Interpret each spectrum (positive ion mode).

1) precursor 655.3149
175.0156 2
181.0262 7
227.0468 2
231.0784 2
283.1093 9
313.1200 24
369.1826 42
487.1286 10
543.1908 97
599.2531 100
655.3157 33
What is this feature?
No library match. Tentative formulas, best first: C33H53O9P2+, score 0.32. Losses from the precursor: C4H8 to 599.2531. Retention time: 2.8 min.

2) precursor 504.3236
319.1091 6 C17H20O4P+
375.1719 100 C21H28O4P+
431.2343 62 C25H36O4P+
487.2971 20 C29H44O4P+
Best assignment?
Best ion formula, uncertain: C29H47NO4P+. Retention time: 2.7 min.
Possible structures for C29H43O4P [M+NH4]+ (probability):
CC(C)(C)c1cc2c(c(C(C)(C)C)c1)OP(=O)(O)Oc1c(cc(C(C)(C)C)cc1C(C)(C)C)C2 0.47
none of these 0.53

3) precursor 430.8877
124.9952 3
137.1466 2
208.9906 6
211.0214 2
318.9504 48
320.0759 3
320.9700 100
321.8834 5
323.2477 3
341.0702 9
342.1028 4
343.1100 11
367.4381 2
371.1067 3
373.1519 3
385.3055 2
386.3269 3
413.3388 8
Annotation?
Reads as inorganic or metal-containing ion. This scan alone may not settle the call. Retention time: 2.3 min.

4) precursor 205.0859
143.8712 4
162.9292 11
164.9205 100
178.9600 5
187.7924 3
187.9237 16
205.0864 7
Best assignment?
Reads as inorganic or metal-containing ion. Retention time: 2.4 min.

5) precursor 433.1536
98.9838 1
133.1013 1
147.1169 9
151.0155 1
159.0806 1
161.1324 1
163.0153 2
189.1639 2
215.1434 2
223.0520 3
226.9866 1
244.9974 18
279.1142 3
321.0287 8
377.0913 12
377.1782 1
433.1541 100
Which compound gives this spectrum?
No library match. Tentative formulas, best first: C19H31O7P2+, score 0.35; C24H27NaO4P+, score 0.11. Losses from the precursor: C4H8 to 377.0913. Fragments with one fitting formula: 161.1324 C12H17+, 147.1169 C11H15+. Retention time: 2.9 min.

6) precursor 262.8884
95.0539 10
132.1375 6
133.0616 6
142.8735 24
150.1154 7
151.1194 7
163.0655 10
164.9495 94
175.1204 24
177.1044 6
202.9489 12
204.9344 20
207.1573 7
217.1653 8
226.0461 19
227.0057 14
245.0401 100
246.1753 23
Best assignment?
Reads as inorganic or metal-containing ion. This scan alone may not settle the call. Retention time: 2.6 min.

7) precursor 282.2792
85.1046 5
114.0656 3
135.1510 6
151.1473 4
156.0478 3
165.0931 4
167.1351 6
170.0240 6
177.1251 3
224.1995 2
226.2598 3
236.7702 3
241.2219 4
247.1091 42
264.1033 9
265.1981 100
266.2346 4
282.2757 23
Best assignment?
Composition C18H36NO+; not identified further. This scan alone may not settle the call. Some main peaks are unassigned, so the spectrum may be mixed. Retention time: 2.3 min.

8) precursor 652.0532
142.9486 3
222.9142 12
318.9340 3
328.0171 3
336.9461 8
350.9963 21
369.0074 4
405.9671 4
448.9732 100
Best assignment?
Reads as inorganic or metal-containing ion. Retention time: 2.6 min.

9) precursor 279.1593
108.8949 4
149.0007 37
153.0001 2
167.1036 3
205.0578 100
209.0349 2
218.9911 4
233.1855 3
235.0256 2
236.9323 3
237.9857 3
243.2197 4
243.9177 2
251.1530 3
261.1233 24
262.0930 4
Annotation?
Best ion formula, uncertain: C16H23O4+. This scan alone may not settle the call. Some main peaks are unassigned, so the spectrum may be mixed. Retention time: 2.1 min.

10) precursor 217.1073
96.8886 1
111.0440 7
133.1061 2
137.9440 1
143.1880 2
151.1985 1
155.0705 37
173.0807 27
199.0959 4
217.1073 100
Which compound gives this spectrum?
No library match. Tentative formulas, best first: C10H17O5+, score 0.88. The first would be C10H16O5 as [M+H]+. Under C10H17O5+: main product ions: 199.0959 C10H15O4+, 173.0807 C8H13O4+, 155.0705 C8H11O3+, 111.0440 C6H7O2+. Losses from the precursor: H2O to 199.0959. Retention time: 2.4 min.

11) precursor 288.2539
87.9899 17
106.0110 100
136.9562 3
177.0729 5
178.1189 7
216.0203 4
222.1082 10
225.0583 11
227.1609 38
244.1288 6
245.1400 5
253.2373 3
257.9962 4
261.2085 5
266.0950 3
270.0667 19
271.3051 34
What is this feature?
Best ion formula, uncertain: C16H34NO3+. This scan alone may not settle the call. Some main peaks are unassigned, so the spectrum may be mixed. Retention time: 2.0 min.

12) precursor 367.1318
91.0538 3
114.0371 6 C5H8NS+
116.0706 6 C5H10NO2+
160.0428 100 C6H10NO2S+
172.0429 3
176.0707 7 C10H10NO2+
200.0377 6 C8H10NO3S+
203.0815 4 C11H11N2O2+
208.0970 7 C11H14NO3+
217.0643 48
220.0428 17 C11H10NO2S+
232.0639 5 C9H14NO4S+
234.0583 8 C12H12NO2S+
317.0952 5 C16H17N2O3S+
335.1062 28 C16H19N2O4S+
367.1331 4 precursor
What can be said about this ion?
[M+H]+ of C17H22N2O5S, probably COC(=O)C(NC(=O)Cc1ccccc1)C1NC(C(=O)O)C(C)(C)S1. Likely class: Carboxylic acids and derivatives. Retention time: 2.9 min.
Possible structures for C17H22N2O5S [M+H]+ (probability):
COC(=O)C(NC(=O)Cc1ccccc1)C1NC(C(=O)O)C(C)(C)S1 0.72
none of these 0.28

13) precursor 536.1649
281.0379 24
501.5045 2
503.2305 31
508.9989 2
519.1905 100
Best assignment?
Reads as siloxane background ion. This scan alone may not settle the call. Retention time: 2.4 min.

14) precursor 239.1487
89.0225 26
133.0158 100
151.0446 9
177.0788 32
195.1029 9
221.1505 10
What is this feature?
Composition C10H23O6+; not identified further. This scan alone may not settle the call. Some main peaks are unassigned, so the spectrum may be mixed. Retention time: 2.9 min.

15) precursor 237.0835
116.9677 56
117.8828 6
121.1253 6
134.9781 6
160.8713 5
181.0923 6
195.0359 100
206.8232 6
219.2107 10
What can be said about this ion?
Probably not a sample metabolite as such: calcium adduct ion, CaC8H21O3S+. Retention time: 2.2 min.

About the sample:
Organism or sample type: Homo sapiens
Acquired on: LTQ Orbitrap Velos
Sample: treatment: MERS-CoV delta35 mutant infection; time: 7 hours; method: lipidomics, positive mode; material: Calu-3 2B4 cells
Data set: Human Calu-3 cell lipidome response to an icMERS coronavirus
